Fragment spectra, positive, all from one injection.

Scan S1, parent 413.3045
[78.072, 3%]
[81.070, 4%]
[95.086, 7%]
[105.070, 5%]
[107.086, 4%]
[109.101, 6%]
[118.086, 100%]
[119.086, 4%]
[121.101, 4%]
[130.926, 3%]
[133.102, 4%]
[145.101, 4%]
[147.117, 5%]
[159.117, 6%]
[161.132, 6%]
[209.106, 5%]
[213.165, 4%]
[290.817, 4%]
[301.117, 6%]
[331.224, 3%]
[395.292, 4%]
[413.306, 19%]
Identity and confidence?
Composition C27H41O3+; not identified further. This scan alone may not settle the call. Much of the strong signal is not assigned to this ion. Eluted at 289 s.

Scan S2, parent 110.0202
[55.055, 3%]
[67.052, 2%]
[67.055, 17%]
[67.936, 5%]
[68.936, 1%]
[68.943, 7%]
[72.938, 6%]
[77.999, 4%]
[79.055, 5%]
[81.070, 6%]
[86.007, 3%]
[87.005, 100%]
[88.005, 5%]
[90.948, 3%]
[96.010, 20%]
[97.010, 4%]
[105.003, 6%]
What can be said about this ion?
Reads as magnesium adduct ion (MgC2H4N3O+). This scan alone may not settle the call. Estimated probability 0.90. Eluted at 288 s.

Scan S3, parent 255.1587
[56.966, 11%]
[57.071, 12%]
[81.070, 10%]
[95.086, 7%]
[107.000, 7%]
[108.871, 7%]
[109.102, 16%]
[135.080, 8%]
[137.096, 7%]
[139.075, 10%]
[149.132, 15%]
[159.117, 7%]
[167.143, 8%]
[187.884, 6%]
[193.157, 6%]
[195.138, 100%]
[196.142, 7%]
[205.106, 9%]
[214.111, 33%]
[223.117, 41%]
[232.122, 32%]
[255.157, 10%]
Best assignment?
Tentative composition C14H23O4+. Estimated probability 0.70. Eluted at 287 s.
Assigned peaks: m/z 57.071 C4H9+; m/z 81.070 C6H9+; m/z 95.086 C7H11+; m/z 109.102 C8H13+; m/z 135.080 C9H11O+; m/z 137.096 C9H13O+; m/z 139.075 C8H11O2+; m/z 149.132 C11H17+; m/z 159.117 C12H15+ (loss of C2H8O4); m/z 167.143 C11H19O+ (loss of C3H4O3); m/z 195.138 C12H19O2+ (loss of C2H4O2); m/z 255.157 C14H23O4+ precursor

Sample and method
Organism: Rattus norvegicus
Acquired on: Q Exactive
Treatment: prebiotic diet (GOS and polydextrose)
Strain: Sprague Dawley
Extract: methanol-water methanol-water (1:1)
Material: feces
Method: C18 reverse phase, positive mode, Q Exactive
Time: time point 1
Latitude and longitude as deposited: 42.06 N, 87.67 W
Title: ONR Primary - Stool and Plasma
